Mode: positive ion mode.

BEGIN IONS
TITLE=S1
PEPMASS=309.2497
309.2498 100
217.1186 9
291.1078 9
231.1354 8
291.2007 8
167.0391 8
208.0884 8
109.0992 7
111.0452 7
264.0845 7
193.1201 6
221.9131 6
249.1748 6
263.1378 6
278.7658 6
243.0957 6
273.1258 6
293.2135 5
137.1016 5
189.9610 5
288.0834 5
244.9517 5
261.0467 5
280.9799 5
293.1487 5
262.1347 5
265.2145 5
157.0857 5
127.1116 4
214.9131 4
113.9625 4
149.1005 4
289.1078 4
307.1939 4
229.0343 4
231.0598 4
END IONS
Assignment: Composition C16H34N2NaO2+; not identified further. Another ion of the same compound would help confirm this. Retention 4.8 min.

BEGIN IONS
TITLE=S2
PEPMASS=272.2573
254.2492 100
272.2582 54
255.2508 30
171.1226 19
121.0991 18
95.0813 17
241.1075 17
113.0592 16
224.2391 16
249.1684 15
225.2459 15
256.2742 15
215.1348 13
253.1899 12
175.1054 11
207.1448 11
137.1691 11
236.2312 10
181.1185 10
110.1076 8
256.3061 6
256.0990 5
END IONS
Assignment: Best ion formula, uncertain: C16H34NO2+. Retention 5.2 min.

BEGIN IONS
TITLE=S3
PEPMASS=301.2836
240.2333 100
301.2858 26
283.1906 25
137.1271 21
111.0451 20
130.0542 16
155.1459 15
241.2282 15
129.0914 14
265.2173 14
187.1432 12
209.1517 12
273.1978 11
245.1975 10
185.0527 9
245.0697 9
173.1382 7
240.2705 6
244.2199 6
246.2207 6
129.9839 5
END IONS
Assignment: [M+H]+ of C17H36N2O2; a weak lead is lauramidopropyl dimethylamine oxide, CCCCCCCCCCCC(=O)NCCC[N+](C)(C)[O-] or something close to it. A better scan would help confirm this. Confidence 0.53. Retention 5.1 min.
Peak formulas, by exact mass: m/z 111.0451 C6H7O2+ | m/z 129.0914 C7H13O2+ | m/z 187.1432 C9H19N2O2+ | m/z 240.2333 C15H30NO+ loss of C2H7NO | m/z 240.2705 C16H34N+ loss of CH3NO2 | m/z 241.2282 C14H29N2O+ loss of C3H8O | m/z 301.2858 C17H37N2O2+ (precursor)
Chance of each structure for C17H36N2O2 [M+H]+: 53% lauramidopropyl dimethylamine oxide, CCCCCCCCCCCC(=O)NCCC[N+](C)(C)[O-] | 47% none of these

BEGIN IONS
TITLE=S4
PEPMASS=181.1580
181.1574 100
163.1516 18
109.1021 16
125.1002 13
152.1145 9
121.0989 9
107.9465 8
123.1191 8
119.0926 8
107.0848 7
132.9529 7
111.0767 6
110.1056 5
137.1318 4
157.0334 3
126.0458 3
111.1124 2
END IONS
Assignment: Best ion formula, uncertain: C12H21O+. A better scan would help confirm this. Retention 5.4 min.

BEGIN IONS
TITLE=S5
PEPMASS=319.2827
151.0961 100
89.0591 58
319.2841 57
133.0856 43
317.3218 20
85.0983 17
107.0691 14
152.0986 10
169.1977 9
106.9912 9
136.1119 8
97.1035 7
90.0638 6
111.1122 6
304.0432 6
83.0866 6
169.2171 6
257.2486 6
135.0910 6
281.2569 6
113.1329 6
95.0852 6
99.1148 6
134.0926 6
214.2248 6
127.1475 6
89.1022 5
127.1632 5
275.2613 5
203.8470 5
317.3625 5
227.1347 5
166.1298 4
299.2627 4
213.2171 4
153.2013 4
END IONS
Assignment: Ion C18H39O4+, likely [M+H]+ of C18H38O4; structure open. Likely class: Organooxygen compounds. Confidence 0.94. Retention 5.7 min.
Peak formulas, by exact mass: m/z 83.0866 C6H11+ | m/z 95.0852 C7H11+ | m/z 99.1148 C7H15+ | m/z 107.0691 C4H11O3+ | m/z 113.1329 C8H17+ | m/z 127.1475 C9H19+ | m/z 151.0961 C6H15O4+ | m/z 257.2486 C16H33O2+ loss of C2H6O2 | m/z 319.2841 C18H39O4+ (precursor)
Chance of each structure for C18H38O4 [M+H]+: 30% Triethylene Glycol Monododecyl Ether, CCCCCCCCCCCCOCCOCCOCCO | 70% none of these

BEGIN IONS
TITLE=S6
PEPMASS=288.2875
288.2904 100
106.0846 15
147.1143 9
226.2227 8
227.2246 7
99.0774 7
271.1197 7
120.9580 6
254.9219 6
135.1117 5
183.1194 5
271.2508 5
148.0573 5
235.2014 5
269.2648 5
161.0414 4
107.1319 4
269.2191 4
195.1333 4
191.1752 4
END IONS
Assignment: Best ion formula, uncertain: C17H38NO2+. A better scan would help confirm this. Retention 5.2 min.

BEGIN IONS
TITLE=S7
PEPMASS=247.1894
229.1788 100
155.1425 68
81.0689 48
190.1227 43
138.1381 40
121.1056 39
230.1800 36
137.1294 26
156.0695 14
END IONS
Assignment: A weak lead: MG 10:0, C13H26O4, [M+H]+. Confidence 0.61. Retention 5.1 min.
Peak formulas, by exact mass: m/z 81.0689 C6H9+ | m/z 155.1425 C10H19O+ loss of C3H8O3 | m/z 229.1788 C13H25O3+ loss of H2O

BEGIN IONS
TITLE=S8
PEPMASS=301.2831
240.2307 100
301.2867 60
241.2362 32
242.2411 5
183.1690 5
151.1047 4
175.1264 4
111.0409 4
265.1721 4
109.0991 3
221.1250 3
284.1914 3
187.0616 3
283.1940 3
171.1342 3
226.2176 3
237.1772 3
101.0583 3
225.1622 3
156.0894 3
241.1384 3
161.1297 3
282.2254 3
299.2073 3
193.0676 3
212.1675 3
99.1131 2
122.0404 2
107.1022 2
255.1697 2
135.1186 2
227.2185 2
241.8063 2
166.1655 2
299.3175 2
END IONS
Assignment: [M+H]+ of C17H36N2O2; a weak lead is lauramidopropyl dimethylamine oxide, CCCCCCCCCCCC(=O)NCCC[N+](C)(C)[O-] or something close to it. A better scan would help confirm this. Confidence 0.54. Retention 5.0 min.
Peak formulas, by exact mass: m/z 240.2307 C15H30NO+ loss of C2H7NO | m/z 301.2867 C17H37N2O2+ (precursor)
Chance of each structure for C17H36N2O2 [M+H]+: 54% lauramidopropyl dimethylamine oxide, CCCCCCCCCCCC(=O)NCCC[N+](C)(C)[O-] | 46% none of these

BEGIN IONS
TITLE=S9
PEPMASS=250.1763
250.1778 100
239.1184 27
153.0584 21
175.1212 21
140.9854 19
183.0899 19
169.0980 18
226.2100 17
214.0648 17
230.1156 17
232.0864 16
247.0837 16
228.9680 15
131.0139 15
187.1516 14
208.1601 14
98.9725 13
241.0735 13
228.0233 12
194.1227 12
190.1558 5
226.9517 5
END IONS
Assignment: Best ion formula, uncertain: C15H24NO2+. A better scan would help confirm this. Much of the strong signal is not assigned to this ion. Retention 4.5 min.

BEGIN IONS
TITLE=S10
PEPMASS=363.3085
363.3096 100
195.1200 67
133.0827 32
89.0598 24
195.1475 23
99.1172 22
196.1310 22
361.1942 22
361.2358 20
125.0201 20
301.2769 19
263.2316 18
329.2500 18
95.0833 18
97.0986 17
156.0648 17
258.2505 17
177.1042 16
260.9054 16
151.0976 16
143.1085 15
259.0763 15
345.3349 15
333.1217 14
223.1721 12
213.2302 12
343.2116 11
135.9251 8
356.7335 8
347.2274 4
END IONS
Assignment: Composition C20H43O5+; not identified further. A better scan would help confirm this. Much of the strong signal is not assigned to this ion. Retention 5.7 min.

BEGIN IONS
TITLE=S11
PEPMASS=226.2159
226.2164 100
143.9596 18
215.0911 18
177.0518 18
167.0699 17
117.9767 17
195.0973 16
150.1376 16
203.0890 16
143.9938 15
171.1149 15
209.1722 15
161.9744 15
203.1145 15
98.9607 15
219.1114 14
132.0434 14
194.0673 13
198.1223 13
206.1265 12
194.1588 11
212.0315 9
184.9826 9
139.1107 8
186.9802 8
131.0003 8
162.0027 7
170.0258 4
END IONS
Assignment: Best ion formula, uncertain: C14H28NO+. May be an in-source fragment. Much of the strong signal is not assigned to this ion. Retention 4.8 min.

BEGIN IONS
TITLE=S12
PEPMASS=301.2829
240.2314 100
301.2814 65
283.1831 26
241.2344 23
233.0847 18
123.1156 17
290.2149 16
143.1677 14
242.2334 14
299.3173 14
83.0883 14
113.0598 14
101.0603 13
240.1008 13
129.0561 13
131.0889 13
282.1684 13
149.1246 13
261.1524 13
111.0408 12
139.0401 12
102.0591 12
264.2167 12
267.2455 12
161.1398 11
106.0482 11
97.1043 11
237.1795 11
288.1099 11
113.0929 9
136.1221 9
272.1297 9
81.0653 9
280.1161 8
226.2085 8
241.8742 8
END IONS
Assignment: Composition C17H37N2O2+; not identified further. A better scan would help confirm this. Retention 5.0 min.

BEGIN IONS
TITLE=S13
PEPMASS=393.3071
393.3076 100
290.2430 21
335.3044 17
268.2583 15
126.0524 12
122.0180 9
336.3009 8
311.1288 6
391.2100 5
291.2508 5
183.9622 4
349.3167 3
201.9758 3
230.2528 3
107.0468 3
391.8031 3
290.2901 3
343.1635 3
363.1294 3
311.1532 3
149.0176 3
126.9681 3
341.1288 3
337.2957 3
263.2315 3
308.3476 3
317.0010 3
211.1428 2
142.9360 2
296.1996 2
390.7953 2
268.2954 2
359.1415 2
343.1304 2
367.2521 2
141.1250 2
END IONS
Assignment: Best ion formula, uncertain: C21H42N2NaO3+. Another ion of the same compound would help confirm this. Retention 5.3 min.

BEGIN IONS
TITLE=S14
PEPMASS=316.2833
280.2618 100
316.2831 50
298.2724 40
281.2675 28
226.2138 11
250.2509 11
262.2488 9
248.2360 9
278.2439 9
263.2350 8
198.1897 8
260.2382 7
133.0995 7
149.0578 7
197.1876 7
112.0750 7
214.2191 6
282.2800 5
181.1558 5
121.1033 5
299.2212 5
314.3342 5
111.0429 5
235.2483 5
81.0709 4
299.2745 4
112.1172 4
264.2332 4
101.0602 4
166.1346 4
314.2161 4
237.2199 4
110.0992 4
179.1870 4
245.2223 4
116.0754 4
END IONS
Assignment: Best ion formula, uncertain: C18H38NO3+. Confidence 0.83. Retention 5.1 min.
Peak formulas, by exact mass: m/z 81.0709 C6H9+ | m/z 101.0602 C5H9O2+ | m/z 111.0429 C6H7O2+ | m/z 112.0750 C6H10NO+ | m/z 133.0995 C10H13+ | m/z 197.1876 C13H25O+ | m/z 226.2138 C14H28NO+ loss of C4H10O2 | m/z 248.2360 C17H30N+ loss of CH8O3 | m/z 250.2509 C17H32N+ loss of CH6O3 | m/z 263.2350 C18H31O+ loss of 2 H2O + NH3 | m/z 264.2332 C17H30NO+ loss of CH8O2 | m/z 280.2618 C18H34NO+ loss of 2 H2O | m/z 298.2724 C18H36NO2+ loss of H2O | m/z 316.2831 C18H38NO3+ (precursor)

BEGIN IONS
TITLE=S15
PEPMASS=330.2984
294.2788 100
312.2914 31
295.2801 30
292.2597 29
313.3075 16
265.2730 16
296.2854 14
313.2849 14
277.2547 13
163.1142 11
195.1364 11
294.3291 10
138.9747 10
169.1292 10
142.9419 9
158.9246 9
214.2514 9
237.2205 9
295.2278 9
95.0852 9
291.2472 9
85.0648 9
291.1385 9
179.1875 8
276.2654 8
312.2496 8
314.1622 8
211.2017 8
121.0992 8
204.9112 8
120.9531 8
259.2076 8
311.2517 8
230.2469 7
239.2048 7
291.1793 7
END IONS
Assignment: Best ion formula, uncertain: C19H40NO3+. Confidence 0.81. Retention 5.3 min.
Peak formulas, by exact mass: m/z 85.0648 C5H9O+ | m/z 95.0852 C7H11+ | m/z 121.0992 C9H13+ | m/z 214.2514 C14H32N+ | m/z 230.2469 C14H32NO+ | m/z 237.2205 C16H29O+ loss of C3H11NO2 | m/z 276.2654 C19H34N+ loss of 3 H2O | m/z 277.2547 C19H33O+ loss of 2 H2O + NH3 | m/z 294.2788 C19H36NO+ loss of 2 H2O | m/z 312.2914 C19H38NO2+ loss of H2O

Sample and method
Source: Homo sapiens
MS platform: maXis
Material: hand skin swab
Extract: ethanol-water (1:1)
Time: 4 months after first collection (Time2)
Method: maXis Impact, ESI positive
Data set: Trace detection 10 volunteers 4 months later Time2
